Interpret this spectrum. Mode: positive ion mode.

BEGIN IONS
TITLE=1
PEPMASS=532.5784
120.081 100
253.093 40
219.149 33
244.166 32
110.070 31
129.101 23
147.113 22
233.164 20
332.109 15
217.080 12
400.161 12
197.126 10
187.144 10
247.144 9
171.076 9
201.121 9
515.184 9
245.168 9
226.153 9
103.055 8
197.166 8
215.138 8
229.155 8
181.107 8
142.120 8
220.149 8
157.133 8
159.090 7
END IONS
By mass alone: 147.113 C6H15N2O2+, 110.070 C5H8N3+. Commonly read as 110.070 (histidine immonium), though other structures fit. Formula: undetermined. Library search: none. Eluted at 292 s.

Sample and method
Species: Mus musculus
Acquired on: maXis
Preparation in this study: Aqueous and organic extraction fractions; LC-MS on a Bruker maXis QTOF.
Extract: aqueous
Study: Mouse dataset
Repository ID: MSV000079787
